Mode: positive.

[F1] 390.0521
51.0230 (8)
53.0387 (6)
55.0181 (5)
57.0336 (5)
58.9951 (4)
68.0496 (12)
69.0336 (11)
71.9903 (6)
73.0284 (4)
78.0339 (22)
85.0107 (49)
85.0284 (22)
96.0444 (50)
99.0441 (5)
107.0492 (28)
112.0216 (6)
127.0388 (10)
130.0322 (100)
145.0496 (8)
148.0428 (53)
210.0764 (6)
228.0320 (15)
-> [M+H]+ of C11H19NO10S2, probably 2-Hydroxy-3-butenyl-glucosinolate, C=CC(O)CC(=NOS(=O)(=O)O)SC1OC(CO)C(O)C(O)C1O. Likely class: Organooxygen compounds. Estimated probability 0.78.
Ranked candidates for C11H19NO10S2 [M+H]+: 2-Hydroxy-3-butenyl-glucosinolate, C=CC(O)CC(=NOS(=O)(=O)O)SC1OC(CO)C(O)C(O)C1O: 78%; C=C(O)CCC(=NOS(=O)(=O)O)SC1OC(CO)C(O)C(O)C1O: 10%; other: 12%
Peaks: m/z 228.0320 C9H10NO4S+; m/z 210.0764 C10H12NO4+; m/z 148.0428 C5H10NO2S+; m/z 145.0496 C6H9O4+; m/z 130.0322 C5H8NOS+; m/z 127.0388 C6H7O3+; m/z 112.0216 C5H6NS+; m/z 107.0492 C7H7O+; m/z 99.0441 C5H7O2+; m/z 96.0444 C5H6NO+; m/z 85.0284 C4H5O2+; m/z 85.0107 C4H5S+; m/z 78.0339 C5H4N+; m/z 73.0284 C3H5O2+; m/z 71.9903 C2H2NS+; m/z 69.0336 C4H5O+; m/z 68.0496 C4H6N+; m/z 58.9951 C2H3S+; m/z 57.0336 C3H5O+; m/z 55.0181 C3H3O+; m/z 53.0387 C4H5+; m/z 51.0230 C4H3+

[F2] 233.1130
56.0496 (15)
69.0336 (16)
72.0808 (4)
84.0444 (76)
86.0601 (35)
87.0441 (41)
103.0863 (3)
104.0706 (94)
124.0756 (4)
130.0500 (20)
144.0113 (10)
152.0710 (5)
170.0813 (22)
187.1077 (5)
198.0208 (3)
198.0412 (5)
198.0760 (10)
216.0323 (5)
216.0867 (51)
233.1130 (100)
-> Tentatively gamma-Glutamyl-GABA, NC(CCC(=O)NCCCC(=O)O)C(=O)O (C9H16N2O5, [M+H]+). Estimated probability 0.65.
Ranked candidates for C9H16N2O5 [M+H]+: gamma-Glutamyl-GABA, NC(CCC(=O)NCCCC(=O)O)C(=O)O: 65%; other: 35%
Peaks: m/z 233.1130 C9H17N2O5+ precursor; m/z 216.0867 C9H14NO5+; m/z 198.0760 C9H12NO4+; m/z 187.1077 C8H15N2O3+; m/z 170.0813 C8H12NO3+; m/z 152.0710 C8H10NO2+; m/z 130.0500 C5H8NO3+; m/z 104.0706 C4H10NO2+; m/z 87.0441 C4H7O2+; m/z 86.0601 C4H8NO+; m/z 84.0444 C4H6NO+; m/z 69.0336 C4H5O+; m/z 56.0496 C3H6N+

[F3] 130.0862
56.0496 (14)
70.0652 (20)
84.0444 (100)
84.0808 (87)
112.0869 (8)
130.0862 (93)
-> Tentatively Pipecolic acid, O=C(O)C1CCCCN1 (C6H11NO2, [M+H]+). Estimated probability 0.69.
Ranked candidates for C6H11NO2 [M+H]+: Pipecolic acid, O=C(O)C1CCCCN1: 69%; other: 31%
Peaks: m/z 130.0862 C6H12NO2+ precursor; m/z 84.0808 C5H10N+; m/z 84.0444 C4H6NO+; m/z 70.0652 C4H8N+; m/z 56.0496 C3H6N+

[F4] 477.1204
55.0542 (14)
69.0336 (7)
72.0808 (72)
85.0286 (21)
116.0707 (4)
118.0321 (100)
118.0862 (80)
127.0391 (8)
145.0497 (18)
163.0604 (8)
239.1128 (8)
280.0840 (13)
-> Fragments with one fitting formula: 163.0604 C6H11O5+, 145.0497 C6H9O4+, 127.0391 C6H7O3+, 118.0862 C5H12NO2+, 85.0286 C4H5O2+, 72.0808 C4H10N+, 69.0336 C4H5O+, 55.0542 C4H7+.

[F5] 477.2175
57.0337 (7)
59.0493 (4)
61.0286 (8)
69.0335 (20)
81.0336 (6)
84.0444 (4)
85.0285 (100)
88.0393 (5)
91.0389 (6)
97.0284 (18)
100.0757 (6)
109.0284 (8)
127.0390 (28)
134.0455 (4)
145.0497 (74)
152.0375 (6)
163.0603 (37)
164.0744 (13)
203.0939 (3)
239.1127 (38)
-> Fragments with one fitting formula: 163.0603 C6H11O5+, 145.0497 C6H9O4+, 127.0390 C6H7O3+, 109.0284 C6H5O2+, 100.0757 C5H10NO+, 97.0284 C5H5O2+, 91.0389 C3H7O3+, 88.0393 C3H6NO2+, 85.0285 C4H5O2+, 81.0336 C5H5O+, 69.0335 C4H5O+, 61.0286 C2H5O2+, 57.0337 C3H5O+.

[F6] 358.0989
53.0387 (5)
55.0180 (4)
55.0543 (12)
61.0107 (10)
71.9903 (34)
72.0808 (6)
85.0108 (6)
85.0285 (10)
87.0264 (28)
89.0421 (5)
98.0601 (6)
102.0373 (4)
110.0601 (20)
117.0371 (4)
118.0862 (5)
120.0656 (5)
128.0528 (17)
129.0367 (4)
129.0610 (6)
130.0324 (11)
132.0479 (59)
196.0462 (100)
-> Tentatively CS(=O)CCCCC(=NO)SC1OC(CO)C(O)C(O)C1O or a related isomer (C12H23NO7S2, [M+H]+). Likely class: Organooxygen compounds. Estimated probability 0.54.
Ranked candidates for C12H23NO7S2 [M+H]+: CS(=O)CCCCC(=NO)SC1OC(CO)C(O)C(O)C1O: 40%; other: 60%
Peaks: m/z 196.0462 C6H14NO2S2+; m/z 132.0479 C5H10NOS+; m/z 130.0324 C5H8NOS+; m/z 128.0528 C6H10NS+; m/z 120.0656 C4H10NO3+; m/z 118.0862 C5H12NO2+; m/z 110.0601 C6H8NO+; m/z 98.0601 C5H8NO+; m/z 89.0421 C4H9S+; m/z 87.0264 C4H7S+; m/z 85.0285 C4H5O2+; m/z 85.0108 C4H5S+; m/z 72.0808 C4H10N+; m/z 71.9903 C2H2NS+; m/z 61.0107 C2H5S+; m/z 55.0543 C4H7+; m/z 53.0387 C4H5+

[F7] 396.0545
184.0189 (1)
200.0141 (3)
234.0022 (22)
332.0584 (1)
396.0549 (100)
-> Ion C12H23KNO7S2+, likely [M+K]+ of C12H23NO7S2; structure open. Likely class: Organooxygen compounds. This ion alone may not settle the call. Estimated probability 0.90.
Peaks: m/z 396.0549 C12H23KNO7S2+ precursor; m/z 234.0022 C6H13KNO2S2+; m/z 200.0141 C6H11KNO2S+

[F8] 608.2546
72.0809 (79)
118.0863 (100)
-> Ion formula probably C26H42NO15+. Estimated probability 0.51.
Peaks: m/z 118.0863 C5H12NO2+; m/z 72.0809 C4H10N+

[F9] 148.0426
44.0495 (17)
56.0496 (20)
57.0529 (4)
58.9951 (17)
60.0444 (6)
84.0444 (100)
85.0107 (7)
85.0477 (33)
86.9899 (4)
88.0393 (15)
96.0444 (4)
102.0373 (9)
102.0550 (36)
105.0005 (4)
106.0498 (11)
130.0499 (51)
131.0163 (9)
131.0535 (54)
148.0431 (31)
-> Ion C5H10NO2S+, likely [M+H]+ of C5H9NO2S; structure open. Estimated probability 0.80.
Peaks: m/z 148.0431 C5H10NO2S+ precursor; m/z 131.0163 C5H7O2S+; m/z 102.0550 C4H8NO2+; m/z 102.0373 C4H8NS+; m/z 96.0444 C5H6NO+; m/z 88.0393 C3H6NO2+; m/z 85.0107 C4H5S+; m/z 84.0444 C4H6NO+; m/z 60.0444 C2H6NO+; m/z 58.9951 C2H3S+; m/z 56.0496 C3H6N+; m/z 44.0495 C2H6N+

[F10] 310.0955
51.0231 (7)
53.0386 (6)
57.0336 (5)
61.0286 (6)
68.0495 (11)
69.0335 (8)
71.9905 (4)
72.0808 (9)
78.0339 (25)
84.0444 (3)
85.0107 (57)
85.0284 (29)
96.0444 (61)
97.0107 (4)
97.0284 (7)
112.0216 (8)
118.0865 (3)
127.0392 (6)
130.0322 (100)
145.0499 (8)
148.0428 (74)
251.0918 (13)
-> Ion formula probably C11H20NO7S+. Estimated probability 0.59.
Ranked candidates for C11H19NO7S [M+H]+: 2-hydroxy-3-butenyldesulfoglucosinolate, C=CC(O)CC(=NO)SC1OC(CO)C(O)C(O)C1O: 38%; other: 62%
Peaks: m/z 148.0428 C5H10NO2S+; m/z 145.0499 C6H9O4+; m/z 130.0322 C5H8NOS+; m/z 127.0392 C6H7O3+; m/z 112.0216 C5H6NS+; m/z 97.0284 C5H5O2+; m/z 96.0444 C5H6NO+; m/z 85.0284 C4H5O2+; m/z 85.0107 C4H5S+; m/z 78.0339 C5H4N+; m/z 72.0808 C4H10N+; m/z 71.9905 C2H2NS+; m/z 69.0335 C4H5O+; m/z 68.0495 C4H6N+; m/z 61.0286 C2H5O2+; m/z 57.0336 C3H5O+; m/z 53.0386 C4H5+; m/z 51.0231 C4H3+

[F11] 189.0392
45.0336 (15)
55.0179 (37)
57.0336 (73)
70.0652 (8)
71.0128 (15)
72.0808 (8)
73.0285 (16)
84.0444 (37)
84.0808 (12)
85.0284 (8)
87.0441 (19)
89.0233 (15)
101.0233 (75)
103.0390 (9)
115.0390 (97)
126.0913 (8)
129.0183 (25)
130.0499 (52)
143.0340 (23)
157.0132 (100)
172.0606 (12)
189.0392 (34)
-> Precursor loses CH4O to 157.0132, CH2O2 to 143.0340, C2H4O2 to 129.0183, C2H2O3 to 115.0390. Fragments with one fitting formula: 157.0132 C6H5O5+, 143.0340 C6H7O4+, 129.0183 C5H5O4+, 115.0390 C5H7O3+, 103.0390 C4H7O3+, 101.0233 C4H5O3+, 89.0233 C3H5O3+, 87.0441 C4H7O2+, 85.0284 C4H5O2+, 84.0444 C4H6NO+, 73.0285 C3H5O2+, 71.0128 C3H3O2+, 57.0336 C3H5O+, 55.0179 C3H3O+, 45.0336 C2H5O+.

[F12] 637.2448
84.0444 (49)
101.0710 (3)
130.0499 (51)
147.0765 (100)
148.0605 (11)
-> Formula candidates: C26H41N2O16+ 0.66. If C26H41N2O16+: fragment formulas: 148.0605 C5H10NO4+, 147.0765 C5H11N2O3+, 130.0499 C5H8NO3+, 84.0444 C4H6NO+.

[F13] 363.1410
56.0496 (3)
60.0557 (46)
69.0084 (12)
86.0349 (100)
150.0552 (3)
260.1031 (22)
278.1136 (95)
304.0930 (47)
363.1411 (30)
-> Formula candidates: C15H19N6O5+ 0.67. Top candidate: [M+H]+ of C15H18N6O5. If C15H19N6O5+: fragments: 304.0930 C14H14N3O5+, 278.1136 C13H16N3O4+, 260.1031 C13H14N3O3+, 69.0084 C2HN2O+.

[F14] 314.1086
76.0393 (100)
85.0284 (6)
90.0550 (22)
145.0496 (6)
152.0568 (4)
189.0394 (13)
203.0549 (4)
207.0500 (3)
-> Fragments with one fitting formula: 145.0496 C6H9O4+, 90.0550 C3H8NO2+, 85.0284 C4H5O2+, 76.0393 C2H6NO2+.
